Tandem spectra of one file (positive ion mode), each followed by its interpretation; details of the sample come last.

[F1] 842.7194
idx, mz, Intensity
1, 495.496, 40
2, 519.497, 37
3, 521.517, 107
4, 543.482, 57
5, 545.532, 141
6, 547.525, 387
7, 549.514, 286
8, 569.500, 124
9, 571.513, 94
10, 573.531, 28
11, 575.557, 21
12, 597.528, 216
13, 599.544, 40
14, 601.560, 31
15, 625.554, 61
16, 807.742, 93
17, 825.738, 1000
Tentative composition C53H96NO6+. RT 26.3 min.

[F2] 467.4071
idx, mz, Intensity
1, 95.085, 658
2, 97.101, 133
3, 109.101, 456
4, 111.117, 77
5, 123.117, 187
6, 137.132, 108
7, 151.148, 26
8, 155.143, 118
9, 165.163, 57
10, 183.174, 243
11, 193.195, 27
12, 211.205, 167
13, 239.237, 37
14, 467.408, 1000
Tentative composition C29H55O4+. Likely class: Glycerolipids. Confidence 0.66. RT 26.4 min.
Peaks:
  467.408 C29H55O4+ (precursor)
  239.237 C16H31O+
  211.205 C14H27O+
  193.195 C14H25+
  183.174 C12H23O+
  165.163 C12H21+
  155.143 C10H19O+
  137.132 C10H17+
  123.117 C9H15+
  111.117 C8H15+
  109.101 C8H13+
  97.101 C7H13+
  95.085 C7H11+

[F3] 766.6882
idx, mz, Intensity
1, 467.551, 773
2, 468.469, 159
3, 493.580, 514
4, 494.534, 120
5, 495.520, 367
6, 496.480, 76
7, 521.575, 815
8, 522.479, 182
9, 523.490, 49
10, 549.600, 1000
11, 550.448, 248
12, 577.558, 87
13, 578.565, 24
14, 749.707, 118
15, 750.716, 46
The ion is C47H92NO6+. A better scan would help confirm this. RT 26.4 min.

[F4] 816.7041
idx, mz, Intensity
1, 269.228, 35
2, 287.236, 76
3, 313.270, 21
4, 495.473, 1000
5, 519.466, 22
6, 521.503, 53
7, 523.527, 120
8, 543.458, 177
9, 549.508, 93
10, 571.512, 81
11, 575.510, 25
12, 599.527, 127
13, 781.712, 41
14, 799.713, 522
Tentative composition C51H94NO6+. RT 26.3 min.

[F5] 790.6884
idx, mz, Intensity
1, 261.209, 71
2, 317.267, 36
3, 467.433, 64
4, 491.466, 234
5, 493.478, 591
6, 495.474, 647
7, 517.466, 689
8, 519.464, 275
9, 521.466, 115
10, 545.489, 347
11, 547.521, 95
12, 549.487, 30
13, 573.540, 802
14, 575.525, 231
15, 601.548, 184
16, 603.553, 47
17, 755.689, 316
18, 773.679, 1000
Tentative composition C49H92NO6+. RT 26.0 min.

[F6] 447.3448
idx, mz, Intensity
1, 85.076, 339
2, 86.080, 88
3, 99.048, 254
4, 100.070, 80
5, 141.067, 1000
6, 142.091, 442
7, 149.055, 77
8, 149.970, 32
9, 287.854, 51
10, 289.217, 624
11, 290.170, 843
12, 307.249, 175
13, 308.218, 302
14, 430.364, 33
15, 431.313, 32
Tentative composition C28H47O4+. Much of the strong signal is not assigned to this ion. RT 26.0 min.

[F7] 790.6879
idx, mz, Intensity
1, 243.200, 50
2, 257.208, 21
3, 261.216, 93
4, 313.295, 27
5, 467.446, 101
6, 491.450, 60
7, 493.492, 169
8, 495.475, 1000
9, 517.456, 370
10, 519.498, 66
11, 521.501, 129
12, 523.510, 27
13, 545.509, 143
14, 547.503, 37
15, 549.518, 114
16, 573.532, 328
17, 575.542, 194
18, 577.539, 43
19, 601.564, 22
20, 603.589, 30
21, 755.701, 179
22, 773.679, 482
Tentative composition C49H92NO6+. RT 26.2 min.

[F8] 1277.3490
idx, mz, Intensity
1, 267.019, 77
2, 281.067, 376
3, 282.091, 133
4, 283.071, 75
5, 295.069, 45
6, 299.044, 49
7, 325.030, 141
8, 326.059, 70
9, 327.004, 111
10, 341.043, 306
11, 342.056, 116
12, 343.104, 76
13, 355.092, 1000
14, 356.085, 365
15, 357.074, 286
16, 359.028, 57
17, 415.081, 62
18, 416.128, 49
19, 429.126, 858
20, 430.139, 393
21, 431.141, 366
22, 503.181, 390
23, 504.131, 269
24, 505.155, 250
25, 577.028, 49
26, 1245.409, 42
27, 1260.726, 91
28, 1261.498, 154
Reads as siloxane background ion. A better scan would help confirm this. Confidence 0.93. RT 26.0 min.

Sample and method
Species named by the depositors: Homo sapiens
Instrument: LTQ Velos ETD
Study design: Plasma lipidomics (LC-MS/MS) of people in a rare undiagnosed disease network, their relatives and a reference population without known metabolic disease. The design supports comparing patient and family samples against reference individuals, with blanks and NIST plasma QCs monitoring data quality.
Sample: method: LC-MS/MS lipidomics positive mode
Data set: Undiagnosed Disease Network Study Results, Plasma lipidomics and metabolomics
